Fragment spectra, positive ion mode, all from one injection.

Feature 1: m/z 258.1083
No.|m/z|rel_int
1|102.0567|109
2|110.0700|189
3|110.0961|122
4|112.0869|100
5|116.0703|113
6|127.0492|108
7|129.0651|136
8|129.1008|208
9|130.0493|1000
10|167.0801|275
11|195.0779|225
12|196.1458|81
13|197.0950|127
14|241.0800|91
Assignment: C10H16N3O5+; most likely C10H15N3O5 as [M+H]+. No structure assigned. Class: Carboxylic acids and derivatives. Retention time: 136 s.
Peaks:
110.0700 = C5H8N3+
110.0961 = C7H12N+
112.0869 = C5H10N3+
116.0703 = C5H10NO2+
127.0492 = C5H7N2O2+
129.0651 = C5H9N2O2+
129.1008 = C6H13N2O+
130.0493 = C5H8NO3+
167.0801 = C8H11N2O2+ loss of C2H5NO3
241.0800 = C10H13N2O5+ loss of NH3
Chance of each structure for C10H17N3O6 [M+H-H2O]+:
gamma-Glutamylglutamine, NC(=O)CCC(NC(=O)CCC(N)C(=O)O)C(=O)O, p=0.12
other, p=0.88

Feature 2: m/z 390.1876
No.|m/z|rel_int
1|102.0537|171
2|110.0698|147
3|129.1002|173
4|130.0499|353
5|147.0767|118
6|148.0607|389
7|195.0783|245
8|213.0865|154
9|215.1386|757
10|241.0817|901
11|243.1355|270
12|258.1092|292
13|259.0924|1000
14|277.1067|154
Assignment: Best ion formula, uncertain: C16H28N3O8+. Retention time: 118 s.
Peaks:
102.0537 = C4H8NO2+
110.0698 = C5H8N3+
130.0499 = C5H8NO3+
195.0783 = C12H9N3+•
213.0865 = C9H13N2O4+
215.1386 = C10H19N2O3+
241.0817 = C10H13N2O5+
243.1355 = C14H17N3O+•
258.1092 = C12H18O6+•
277.1067 = C15H17O5+

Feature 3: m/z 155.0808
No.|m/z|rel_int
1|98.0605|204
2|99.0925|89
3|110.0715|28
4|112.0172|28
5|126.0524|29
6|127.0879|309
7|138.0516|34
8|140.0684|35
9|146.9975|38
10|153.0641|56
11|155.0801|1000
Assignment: Composition C7H11N2O2+; not identified further. A better scan would help confirm this. Retention time: 128 s.

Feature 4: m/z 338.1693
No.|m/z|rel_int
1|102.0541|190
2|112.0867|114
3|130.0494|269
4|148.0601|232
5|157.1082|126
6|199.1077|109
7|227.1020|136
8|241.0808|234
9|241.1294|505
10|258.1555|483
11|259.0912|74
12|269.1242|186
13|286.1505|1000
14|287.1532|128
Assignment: Low-mass fragments fit 130.0494 C5H8NO3+, 102.0541 C4H8NO2+. No confident formula. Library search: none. Retention time: 127 s.

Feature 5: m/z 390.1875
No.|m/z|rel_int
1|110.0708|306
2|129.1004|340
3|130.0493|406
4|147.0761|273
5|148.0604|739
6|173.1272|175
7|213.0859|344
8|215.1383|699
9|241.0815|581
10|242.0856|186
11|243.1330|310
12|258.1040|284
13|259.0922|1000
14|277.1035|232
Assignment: C16H28N3O8+; most likely C16H27N3O8 as [M+H]+. No structure assigned. Retention time: 119 s.
Peaks:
110.0708 = C5H8N3+
130.0493 = C5H8NO3+
147.0761 = C5H11N2O3+
148.0604 = C5H10NO4+
173.1272 = C8H17N2O2+
213.0859 = C9H13N2O4+
215.1383 = C10H19N2O3+
241.0815 = C10H13N2O5+
243.1330 = C11H19N2O4+
259.0922 = C10H15N2O6+
277.1035 = C13H15N3O4+•

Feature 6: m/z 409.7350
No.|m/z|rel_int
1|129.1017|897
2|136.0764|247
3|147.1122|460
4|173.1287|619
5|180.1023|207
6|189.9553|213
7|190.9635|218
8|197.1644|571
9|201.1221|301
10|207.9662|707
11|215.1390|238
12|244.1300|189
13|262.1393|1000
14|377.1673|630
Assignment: Low-mass fragments fit 147.1122 C6H15N2O2+, 129.1017 C6H13N2O+. No confident formula. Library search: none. Retention time: 124 s.

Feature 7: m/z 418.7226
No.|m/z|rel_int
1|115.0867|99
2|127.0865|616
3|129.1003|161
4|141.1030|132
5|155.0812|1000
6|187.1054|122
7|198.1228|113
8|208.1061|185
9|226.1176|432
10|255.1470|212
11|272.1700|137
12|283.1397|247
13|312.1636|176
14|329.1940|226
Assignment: Low-mass fragments fit 127.0865 C6H11N2O+. No confident formula. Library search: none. Retention time: 120 s.

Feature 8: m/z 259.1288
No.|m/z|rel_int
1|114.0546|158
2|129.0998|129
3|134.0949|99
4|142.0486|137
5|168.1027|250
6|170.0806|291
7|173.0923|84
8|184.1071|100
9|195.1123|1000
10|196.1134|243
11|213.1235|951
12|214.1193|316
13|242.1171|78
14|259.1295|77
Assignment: Best ion formula, uncertain: C11H19N2O5+. A better scan would help confirm this. Retention time: 124 s.

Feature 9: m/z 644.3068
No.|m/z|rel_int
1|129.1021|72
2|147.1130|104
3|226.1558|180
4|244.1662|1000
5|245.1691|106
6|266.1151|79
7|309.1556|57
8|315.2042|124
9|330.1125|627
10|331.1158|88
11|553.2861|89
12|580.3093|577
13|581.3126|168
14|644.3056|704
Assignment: Best ion formula, uncertain: C27H46N7O9S+. Retention time: 130 s.
Peaks:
129.1021 = C6H13N2O+
147.1130 = C6H15N2O2+
315.2042 = C19H27N2O2+
644.3056 = C27H46N7O9S+ (precursor)

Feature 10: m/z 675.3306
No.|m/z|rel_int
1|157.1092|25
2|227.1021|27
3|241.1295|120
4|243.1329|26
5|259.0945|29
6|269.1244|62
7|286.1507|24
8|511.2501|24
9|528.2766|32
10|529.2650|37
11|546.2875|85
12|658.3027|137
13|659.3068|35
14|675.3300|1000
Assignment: C27H47N8O12+; most likely C27H46N8O12 as [M+H]+. No structure assigned. Class: Polypeptides. Retention time: 125 s.
Peaks:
241.1295 = C12H19NO4+•
259.0945 = C15H15O4+
269.1244 = C12H13N8+
658.3027 = C27H44N7O12+ loss of NH3
675.3300 = C27H47N8O12+ (precursor)
Chance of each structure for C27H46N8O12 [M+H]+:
CC(C)CC(NC(=O)C(CCC(=O)O)NC(=O)C(N)CCCN=C(N)N)C(=O)NC(CCC(=O)O)C(=O)NC(CCC(=O)O)C(=O)O, p=0.16
CCC(C)C(NC(=O)C(CCC(=O)O)NC(=O)C(N)CCCNC(=N)N)C(=O)NC(CCC(=O)O)C(=O)NC(CCC(=O)O)C(=O)O (in silico), p=0.05
other, p=0.79

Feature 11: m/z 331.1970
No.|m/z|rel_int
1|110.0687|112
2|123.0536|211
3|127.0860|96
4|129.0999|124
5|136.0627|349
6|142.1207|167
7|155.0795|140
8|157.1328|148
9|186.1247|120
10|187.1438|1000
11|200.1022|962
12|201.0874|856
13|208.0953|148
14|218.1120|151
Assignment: C14H27N4O5+; most likely C14H26N4O5 as [M+H]+. No structure assigned. Retention time: 131 s.
Peaks:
127.0860 = C6H11N2O+
136.0627 = C7H8N2O+•
157.1328 = C8H17N2O+
187.1438 = C9H19N2O2+
200.1022 = C8H14N3O3+
208.0953 = C11H14NO3+
218.1120 = C8H16N3O4+

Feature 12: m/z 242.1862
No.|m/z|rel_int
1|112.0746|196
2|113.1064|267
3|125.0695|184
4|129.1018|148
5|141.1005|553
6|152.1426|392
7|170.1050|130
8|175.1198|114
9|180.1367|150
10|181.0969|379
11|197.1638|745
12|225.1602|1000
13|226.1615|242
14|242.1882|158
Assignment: Neutral losses: CH3NO to 197.1638. Low-mass fragments fit 152.1426 C10H18N+, 129.1018 C6H13N2O+, 113.1064 C6H13N2+. No confident formula. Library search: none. Retention time: 142 s.

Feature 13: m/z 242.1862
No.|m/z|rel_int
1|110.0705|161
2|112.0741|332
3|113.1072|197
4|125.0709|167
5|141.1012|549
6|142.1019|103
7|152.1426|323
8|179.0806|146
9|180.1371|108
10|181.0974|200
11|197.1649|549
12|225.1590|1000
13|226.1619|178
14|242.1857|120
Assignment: Neutral losses: NH3 to 225.1590, CH3NO to 197.1649. Low-mass fragments fit 152.1426 C10H18N+, 125.0709 C6H9N2O+, 113.1072 C6H13N2+, 110.0705 C5H8N3+. No confident formula. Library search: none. Retention time: 139 s.

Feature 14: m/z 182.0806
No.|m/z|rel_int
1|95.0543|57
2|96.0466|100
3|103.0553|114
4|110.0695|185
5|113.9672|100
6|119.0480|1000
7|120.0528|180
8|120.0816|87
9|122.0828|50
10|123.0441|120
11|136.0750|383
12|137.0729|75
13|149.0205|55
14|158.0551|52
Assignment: Best structure, with high confidence: Tyrosine, NC(Cc1ccc(O)cc1)C(=O)O (C9H11NO3, [M+H]+). Class: Carboxylic acids and derivatives. A better scan would help confirm this. Retention time: 134 s.
Peaks:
119.0480 = C8H7O+ loss of CH5NO2
123.0441 = C7H7O2+ loss of C2H5NO
136.0750 = C8H10NO+ tyrosine immonium
Chance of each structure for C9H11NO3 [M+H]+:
Tyrosine, NC(Cc1ccc(O)cc1)C(=O)O, p=0.90
other, p=0.10

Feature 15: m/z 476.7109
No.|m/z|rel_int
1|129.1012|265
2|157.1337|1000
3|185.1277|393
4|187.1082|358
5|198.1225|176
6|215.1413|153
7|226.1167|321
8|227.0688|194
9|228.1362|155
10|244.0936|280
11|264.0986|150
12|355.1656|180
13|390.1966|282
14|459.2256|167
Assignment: No confident formula. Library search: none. Retention time: 121 s.

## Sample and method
Organism or sample type: Cutibacterium acnes
Instrument: maXis
Study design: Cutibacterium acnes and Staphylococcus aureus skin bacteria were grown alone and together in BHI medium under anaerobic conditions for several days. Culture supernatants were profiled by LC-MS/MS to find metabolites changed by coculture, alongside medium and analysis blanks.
Run details: material: culture supernatant; extract: methanol-water (4:1); time: day 9; strain: KPA171202; treatment: monoculture; medium: BHI broth, anaerobic
Project: C.acnes and S.aureus BHI coculture
Tags: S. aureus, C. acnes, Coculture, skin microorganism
